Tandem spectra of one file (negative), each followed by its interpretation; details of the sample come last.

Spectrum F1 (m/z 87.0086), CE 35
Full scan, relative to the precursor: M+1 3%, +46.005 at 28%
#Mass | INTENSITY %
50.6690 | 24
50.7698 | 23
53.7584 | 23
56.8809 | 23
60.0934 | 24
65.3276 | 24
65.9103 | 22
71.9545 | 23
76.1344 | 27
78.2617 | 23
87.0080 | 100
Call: Best ion formula, uncertain: C3H3O3-. Another ion of the same compound would help confirm this. Much of the strong signal is not assigned to this ion. Eluted at 2.9 min.

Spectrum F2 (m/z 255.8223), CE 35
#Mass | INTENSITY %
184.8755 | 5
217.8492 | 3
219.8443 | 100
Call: Reads as inorganic or metal-containing ion. (p = 0.80). Eluted at 2.9 min.

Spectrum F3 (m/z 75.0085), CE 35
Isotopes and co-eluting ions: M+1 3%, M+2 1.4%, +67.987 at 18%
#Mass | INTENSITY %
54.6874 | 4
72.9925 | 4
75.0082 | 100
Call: The ion is C2H3O3-. A better scan would help confirm this. Eluted at 2.9 min.

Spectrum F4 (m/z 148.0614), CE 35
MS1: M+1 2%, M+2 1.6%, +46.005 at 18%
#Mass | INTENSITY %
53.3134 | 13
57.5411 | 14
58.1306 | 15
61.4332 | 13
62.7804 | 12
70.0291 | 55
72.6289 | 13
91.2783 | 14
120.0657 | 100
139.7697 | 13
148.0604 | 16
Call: Best ion formula, uncertain: C5H10NO4-. (p = 0.57). Eluted at 2.9 min.
Fragment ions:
70.0291 = C3H4NO-
120.0657 = C4H10NO3-
148.0604 = C5H10NO4- precursor
Ranked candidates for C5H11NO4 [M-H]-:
N-[1,3-dihydroxy-2-(hydroxymethyl)propan-2-yl]formamide, O=CNC(CO)(CO)CO, p=0.14
N-(2,3,4-trihydroxybutyl)formamide, O=CNCC(O)C(O)CO, p=0.04
something else, p=0.82

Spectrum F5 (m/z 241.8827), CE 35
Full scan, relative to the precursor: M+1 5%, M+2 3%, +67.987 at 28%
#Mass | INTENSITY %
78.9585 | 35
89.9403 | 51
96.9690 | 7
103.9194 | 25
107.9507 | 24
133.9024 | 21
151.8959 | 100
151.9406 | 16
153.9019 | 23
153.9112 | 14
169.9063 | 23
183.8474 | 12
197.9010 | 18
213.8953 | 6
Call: Reads as inorganic or metal-containing ion. (p = 0.80). Eluted at 2.9 min.

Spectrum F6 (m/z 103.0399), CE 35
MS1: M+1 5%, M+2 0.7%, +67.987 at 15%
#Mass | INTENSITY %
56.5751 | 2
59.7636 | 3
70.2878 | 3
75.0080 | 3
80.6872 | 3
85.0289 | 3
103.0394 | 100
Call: The ion is C4H7O3-. Eluted at 2.9 min.

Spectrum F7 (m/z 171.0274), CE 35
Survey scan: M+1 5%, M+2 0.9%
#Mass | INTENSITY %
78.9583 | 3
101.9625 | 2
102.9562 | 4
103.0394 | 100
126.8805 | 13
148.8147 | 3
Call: Best ion formula, uncertain: C5H8NaO5-. Another ion of the same compound would help confirm this. (p = 0.52). Eluted at 2.9 min.
Fragment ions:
103.0394 = C4H7O3-

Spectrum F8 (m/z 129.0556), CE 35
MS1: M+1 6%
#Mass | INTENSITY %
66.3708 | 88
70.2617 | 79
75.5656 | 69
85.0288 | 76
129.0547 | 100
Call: The ion is C6H9O3-. A better scan would help confirm this. Eluted at 2.9 min.

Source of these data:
Sample origin: Homo sapiens
Instrument: Thermo Fusion Tribrid Orbitrap
Clinical group: ulcerative colitis
Material: colon biopsy
Treatment: before FMT-AID
This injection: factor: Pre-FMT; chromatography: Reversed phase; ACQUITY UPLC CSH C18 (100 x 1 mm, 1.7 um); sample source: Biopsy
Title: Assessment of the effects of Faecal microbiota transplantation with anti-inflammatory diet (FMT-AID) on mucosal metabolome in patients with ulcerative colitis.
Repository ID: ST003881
